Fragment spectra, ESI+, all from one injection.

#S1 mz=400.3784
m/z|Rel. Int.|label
311.2946|100|C20H39O2+ (C4H11NO lost)
312.2975|18|
313.3006|3|
341.3035|3|
400.3770|16|C24H50NO3+ (precursor)
Interpretation: [M]+ of C24H50NO3; a weak lead is 2-hydroxyethyl-dimethyl-(2-octadecanoyloxyethyl)azanium, CCCCCCCCCCCCCCCCCC(=O)OCC[N+](C)(C)CCO or something close to it. tR 9.1 min.
Possible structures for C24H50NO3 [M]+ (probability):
  2-hydroxyethyl-dimethyl-(2-octadecanoyloxyethyl)azanium, CCCCCCCCCCCCCCCCCC(=O)OCC[N+](C)(C)CCO (0.59)
  other (0.41)

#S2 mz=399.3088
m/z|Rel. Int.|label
311.2954|100|C20H39O2+ (CH5NaO3 lost)
312.2969|22|
341.3049|4|C21H41O3+ (H3NaO2 lost)
399.3098|61|C21H44NaO5+ (precursor)
Interpretation: [M+Na]+ of C21H44O5; a weak lead is 2-[2-[2-(2-tridecan-7-yloxyethoxy)ethoxy]ethoxy]ethanol, CCCCCCC(CCCCCC)OCCOCCOCCOCCO or something close to it. Another ion of the same compound would help confirm this. tR 9.2 min.

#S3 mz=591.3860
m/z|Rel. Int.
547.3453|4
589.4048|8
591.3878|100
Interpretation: The ion is C29H60KO9+. Another ion of the same compound would help confirm this. tR 9.2 min.

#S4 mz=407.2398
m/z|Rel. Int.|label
295.1158|29|C13H20NaO6+
296.1185|5|
407.2391|100|C21H36NaO6+ (precursor)
Interpretation: Best ion formula, uncertain: C21H36NaO6+. tR 9.4 min.

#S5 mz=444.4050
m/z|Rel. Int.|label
311.2950|100|C20H39O2+
312.2977|22|
313.2993|3|
444.4044|9|C26H54NO4+ (precursor)
Interpretation: Best ion formula, uncertain: C26H54NO4+. tR 9.4 min.
Possible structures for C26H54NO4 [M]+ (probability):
  CCCCCCCCCCCCCCCCCC(=O)OCC[N+](C)(C)CCOCCO (in silico) (0.11)
  other (0.89)

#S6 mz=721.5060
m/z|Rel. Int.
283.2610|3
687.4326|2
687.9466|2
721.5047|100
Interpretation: The ion is C36H74NaO12+. Another ion of the same compound would help confirm this. tR 9.5 min.

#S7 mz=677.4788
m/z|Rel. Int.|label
133.0872|1|
283.2633|4|C18H35O2+
284.2673|2|
677.4803|100|C34H70NaO11+ (precursor)
Interpretation: [M+Na]+ of C34H70O11; a weak lead is CCCCCCCCCCCCCCOCCOCCOCCOCCOCCOCCOCCOCCOCCOCCO or something close to it. Another ion of the same compound would help confirm this. tR 9.5 min.

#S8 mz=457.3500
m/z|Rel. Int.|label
339.3267|21|C22H43O2+
340.3295|5|
457.3500|100|C24H50NaO6+ (precursor)
Interpretation: Best ion formula, uncertain: C24H50NaO6+. Another ion of the same compound would help confirm this. tR 9.7 min.

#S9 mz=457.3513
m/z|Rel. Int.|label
339.3267|15|C22H43O2+
340.3279|3|
341.3316|1|
457.3502|100|C24H50NaO6+ (precursor)
Interpretation: Best ion formula, uncertain: C24H50NaO6+. Another ion of the same compound would help confirm this. tR 9.7 min.

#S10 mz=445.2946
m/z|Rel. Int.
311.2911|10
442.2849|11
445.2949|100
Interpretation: Best ion formula, uncertain: C27H41O5+. Another ion of the same compound would help confirm this. tR 9.8 min.

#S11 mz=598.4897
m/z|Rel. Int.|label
113.1322|9|C8H17+
125.1346|9|
133.0869|100|
134.0902|6|
141.1630|6|C10H21+
155.1798|14|C11H23+
177.1125|86|
178.1148|7|
211.2427|16|C15H31+
212.2418|5|
221.1392|13|
265.1655|6|C12H25O6+
283.1785|7|
299.2949|15|C19H39O2+
311.2971|5|C20H39O2+
327.2002|12|C14H31O8+
343.3190|8|
371.2268|31|C16H35O9+
372.2331|6|
581.4621|24|C31H65O9+ (NH3 lost)
582.4644|12|
598.4811|13|
Interpretation: [M+NH4]+ of C31H64O9; a weak lead is CCCCCCCCCCCCCCCOCCOCCOCCOCCOCCOCCOCCOCCO or something close to it. tR 10.1 min.
Possible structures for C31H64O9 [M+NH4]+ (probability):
  CCCCCCCCCCCCCCCOCCOCCOCCOCCOCCOCCOCCOCCO (0.41)
  other (0.59)

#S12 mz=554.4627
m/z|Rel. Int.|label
113.1350|6|
127.1493|5|C9H19+
131.0719|7|C6H11O3+
133.0866|100|
134.0905|6|
141.1628|7|C10H21+
177.1132|56|
178.1146|7|
195.1240|6|C8H19O5+
211.2406|16|C15H31+
221.1407|9|
239.1476|12|C10H23O6+
283.1744|13|C12H27O7+
299.2932|16|C19H39O2+
300.2975|8|
327.2032|33|C14H31O8+
328.1992|6|C13H30NO8+
329.2079|7|
343.3183|10|
449.3844|6|C25H53O6+
537.4357|20|C29H61O8+ (NH3 lost)
538.4373|14|C28H60NO8+ (CH4 lost)
Interpretation: [M+NH4]+ of C29H60O8; a weak lead is CCCCCCCCCCCCCCCOCCOCCOCCOCCOCCOCCOCCO or something close to it. tR 10.1 min.
Possible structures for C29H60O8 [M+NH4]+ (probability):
  CCCCCCCCCCCCCCCOCCOCCOCCOCCOCCOCCOCCO (0.54)
  other (0.46)

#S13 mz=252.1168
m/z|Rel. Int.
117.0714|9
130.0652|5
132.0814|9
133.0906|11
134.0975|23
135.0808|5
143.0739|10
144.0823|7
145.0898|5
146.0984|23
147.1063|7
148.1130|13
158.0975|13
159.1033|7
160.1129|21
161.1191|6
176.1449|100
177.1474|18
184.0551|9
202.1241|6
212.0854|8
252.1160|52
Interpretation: Tentative formulas, best first: C12H18N3OS+, score 0.29. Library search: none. tR 14.2 min.

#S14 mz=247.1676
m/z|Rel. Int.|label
107.0621|14|C6H7N2+
124.0885|100|C6H10N3+
125.0909|10|
148.0877|50|C8H10N3+ (C4H9N3 lost)
149.0920|5|
165.1139|14|C8H13N4+ (C4H6N2 lost)
166.1194|2|
189.1159|6|
206.1384|4|
Interpretation: Best ion formula, uncertain: C12H19N6+. tR 14.3 min.

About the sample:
Study organism: Homo sapiens
MS platform: maXis
Material: child mattress dust
Health: no asthma
Project: Mattress Dust
Repository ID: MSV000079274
